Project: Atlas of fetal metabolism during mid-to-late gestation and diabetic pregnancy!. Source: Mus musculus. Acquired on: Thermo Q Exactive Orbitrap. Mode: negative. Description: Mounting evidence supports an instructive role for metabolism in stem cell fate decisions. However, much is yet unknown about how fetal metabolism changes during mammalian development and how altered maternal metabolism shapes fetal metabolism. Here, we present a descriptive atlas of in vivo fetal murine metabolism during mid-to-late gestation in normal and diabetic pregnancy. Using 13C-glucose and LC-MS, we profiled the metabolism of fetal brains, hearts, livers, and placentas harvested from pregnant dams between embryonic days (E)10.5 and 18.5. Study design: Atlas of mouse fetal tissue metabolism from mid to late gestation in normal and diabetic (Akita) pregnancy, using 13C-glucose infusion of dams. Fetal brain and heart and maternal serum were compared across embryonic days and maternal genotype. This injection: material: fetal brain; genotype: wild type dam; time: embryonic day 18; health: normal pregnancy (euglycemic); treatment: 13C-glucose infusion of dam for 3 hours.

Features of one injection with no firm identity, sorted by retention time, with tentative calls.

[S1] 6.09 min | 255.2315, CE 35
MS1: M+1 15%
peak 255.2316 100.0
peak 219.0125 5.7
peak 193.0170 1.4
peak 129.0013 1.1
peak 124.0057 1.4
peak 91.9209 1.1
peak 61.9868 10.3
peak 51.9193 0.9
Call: Composition C16H31O2-; not identified further. This scan alone may not settle the call.

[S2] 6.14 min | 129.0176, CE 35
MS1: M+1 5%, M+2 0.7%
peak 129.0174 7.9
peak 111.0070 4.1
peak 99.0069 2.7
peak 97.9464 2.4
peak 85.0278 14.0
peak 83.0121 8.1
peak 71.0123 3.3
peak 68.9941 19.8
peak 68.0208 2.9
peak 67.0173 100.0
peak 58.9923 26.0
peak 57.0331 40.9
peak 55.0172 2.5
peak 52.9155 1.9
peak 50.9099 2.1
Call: Composition C5H5O4-; not identified further. This scan alone may not settle the call. Much of the strong signal is not assigned to this ion.

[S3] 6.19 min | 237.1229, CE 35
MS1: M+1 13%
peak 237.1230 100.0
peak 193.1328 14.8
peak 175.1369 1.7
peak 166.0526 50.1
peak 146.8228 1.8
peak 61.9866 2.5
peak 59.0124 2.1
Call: Tentative composition C12H17N2O3-. This scan alone may not settle the call.

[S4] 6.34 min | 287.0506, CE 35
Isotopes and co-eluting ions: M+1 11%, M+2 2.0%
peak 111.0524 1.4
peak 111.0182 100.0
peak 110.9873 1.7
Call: Tentative composition C10H11N2O8-.
Structure candidates for C10H12N2O8 [M-H]-, most likely first: Orotidine, O=C(O)c1cc(=O)[nH]c(=O)n1C1OC(CO)C(O)C1O: 0.16 | other: 0.84

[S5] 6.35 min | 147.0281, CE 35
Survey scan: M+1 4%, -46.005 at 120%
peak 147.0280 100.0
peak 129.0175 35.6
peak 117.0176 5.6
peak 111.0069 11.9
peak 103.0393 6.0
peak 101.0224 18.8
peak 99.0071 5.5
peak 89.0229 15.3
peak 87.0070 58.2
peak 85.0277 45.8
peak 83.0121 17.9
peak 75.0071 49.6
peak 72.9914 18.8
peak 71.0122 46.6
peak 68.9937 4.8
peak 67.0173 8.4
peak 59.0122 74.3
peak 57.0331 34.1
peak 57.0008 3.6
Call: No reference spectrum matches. Formula: undetermined. Losses from the precursor: H2O to 129.0175, CH2O2 to 101.0224, C2H4O2 to 87.0070, CH2O2 + H2O to 83.0121. Fragments with one fitting formula: 103.0393 C4H7O3-.

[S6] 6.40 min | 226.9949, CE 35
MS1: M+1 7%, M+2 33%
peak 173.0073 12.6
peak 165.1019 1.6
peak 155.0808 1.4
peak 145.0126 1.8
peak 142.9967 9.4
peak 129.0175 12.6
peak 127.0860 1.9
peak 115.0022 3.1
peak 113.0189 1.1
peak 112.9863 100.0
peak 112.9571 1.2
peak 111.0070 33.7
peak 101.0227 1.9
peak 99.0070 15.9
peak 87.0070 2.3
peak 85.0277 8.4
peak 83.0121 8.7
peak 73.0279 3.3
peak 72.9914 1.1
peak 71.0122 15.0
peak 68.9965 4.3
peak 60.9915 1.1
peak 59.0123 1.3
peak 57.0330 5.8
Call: Tentative composition C6H8ClO7-. This ion alone may not settle the call. Much of the strong signal is not assigned to this ion.

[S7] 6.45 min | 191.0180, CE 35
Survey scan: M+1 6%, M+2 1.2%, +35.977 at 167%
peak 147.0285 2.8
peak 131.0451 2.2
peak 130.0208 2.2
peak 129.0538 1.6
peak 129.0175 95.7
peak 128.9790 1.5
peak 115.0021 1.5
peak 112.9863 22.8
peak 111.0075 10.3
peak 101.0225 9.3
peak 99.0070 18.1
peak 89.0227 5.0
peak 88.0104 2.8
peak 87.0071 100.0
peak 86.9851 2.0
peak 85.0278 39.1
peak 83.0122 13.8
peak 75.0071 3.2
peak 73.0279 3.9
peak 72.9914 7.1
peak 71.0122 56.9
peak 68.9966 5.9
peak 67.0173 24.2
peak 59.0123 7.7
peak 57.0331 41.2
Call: Composition C6H7O7-; not identified further. Much of the strong signal is not assigned to this ion.

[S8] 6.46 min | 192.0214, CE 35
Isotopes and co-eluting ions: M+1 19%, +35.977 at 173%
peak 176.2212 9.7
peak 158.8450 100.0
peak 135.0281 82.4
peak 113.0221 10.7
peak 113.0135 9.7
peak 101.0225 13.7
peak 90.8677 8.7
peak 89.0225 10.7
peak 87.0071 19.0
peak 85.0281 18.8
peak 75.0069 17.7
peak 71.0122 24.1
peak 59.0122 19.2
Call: Tentative composition C6H7O7-. What was isolated is the M+1 isotope of that ion.
